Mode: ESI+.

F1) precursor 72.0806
72.0806 999 C4H10N+ precursor
55.0541 324 C4H7+
44.0494 156 C2H6N+
43.2284 60
67.9450 56
44.9076 52
49.6262 51
41.5025 45
Result: C4H10N+; most likely C4H9N as [M+H]+. No structure assigned. (p = 0.83). Retention 643 s. CE 50.
Chance of each structure for C4H9N [M+H]+: Pyrrolidine, C1CCNC1, p=18% | not listed, p=82%

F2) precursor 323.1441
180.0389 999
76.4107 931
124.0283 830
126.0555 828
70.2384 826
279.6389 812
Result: Best ion formula, uncertain: C12H23N2O8+. A better scan would help confirm this. Some main peaks are unassigned, so the spectrum may be mixed. Retention 643 s. CE 50.

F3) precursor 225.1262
58.0651 999 C3H8N+
168.0689 694 C5H14NO3S+
225.1259 443 C8H21N2O3S+ precursor
202.1173 259
63.0682 239
206.1713 237
56.9156 237
118.9550 225
52.0397 214
Result: Composition C8H21N2O3S+; not identified further. Likely class: Organic sulfonic acids and derivatives. A better scan would help confirm this. (p = 0.98). Retention 643 s. CE 50.
Chance of each structure for C8H21N2O3S [M]+: 3-aminopropyl-dimethyl-(3-sulfopropyl)azanium, C[N+](C)(CCCN)CCCS(=O)(=O)O, p=30% | not listed, p=70%

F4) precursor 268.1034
136.0615 999 C5H6N5+
71.4409 118
52.2034 118
169.8475 111
50.7398 110
72.3329 107
129.6093 107
50.3511 101
Result: Composition C10H14N5O4+; not identified further. A better scan would help confirm this. (p = 0.97). Retention 643 s. CE 50.
Chance of each structure for C10H13N5O4 [M+H]+: 2-(hydroxymethyl)-5-(2-imino-1H-purin-9-yl)oxolane-3,4-diol, N=c1nc2c(c[nH]1)ncn2C1OC(CO)C(O)C1O, p=14% | Adenosine, Nc1ncnc2c1ncn2C1OC(CO)C(O)C1O, p=4% | 2-(6-aminopurin-9-yl)oxane-3,4,5-triol, Nc1ncnc2c1ncn2C1OCC(O)C(O)C1O, p=4% | not listed, p=78%

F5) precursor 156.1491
113.1072 999 C6H13N2+
105.9947 228
132.4041 224
69.3579 222
Result: C8H18N3+; most likely C8H17N3 as [M+H]+. No structure assigned. A better scan would help confirm this. (p = 0.83). Retention 643 s. CE 50.

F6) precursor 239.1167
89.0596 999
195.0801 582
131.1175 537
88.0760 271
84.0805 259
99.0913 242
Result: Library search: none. Candidate ion formulas, none certain: C7H19N4O3S+, score 0.08. Low-mass fragments fit 131.1175 C6H15N2O+, 99.0913 C5H11N2+, 89.0596 C4H9O2+, 88.0760 C4H10NO+, 84.0805 C5H10N+. The spectrum may be mixed. Retention 643 s. CE 50.

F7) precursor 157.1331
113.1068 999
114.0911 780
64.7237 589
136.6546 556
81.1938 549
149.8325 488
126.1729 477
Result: C8H17N2O+; most likely C8H16N2O as [M+H]+. No structure assigned. Some main peaks are unassigned, so the spectrum may be mixed. Retention 644 s. CE 50.

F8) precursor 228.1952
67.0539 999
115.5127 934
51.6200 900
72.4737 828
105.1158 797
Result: Composition C13H26NO2+; not identified further. A better scan would help confirm this. Some main peaks are unassigned, so the spectrum may be mixed. Retention 644 s. CE 50.

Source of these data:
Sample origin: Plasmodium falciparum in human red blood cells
Instrument: Thermo Orbitrap Exploris 240
Treatment: vehicle (DMSO)
Time: 8 h
Health: infected
Material: red blood cells
Strain: PfD7-GFP
This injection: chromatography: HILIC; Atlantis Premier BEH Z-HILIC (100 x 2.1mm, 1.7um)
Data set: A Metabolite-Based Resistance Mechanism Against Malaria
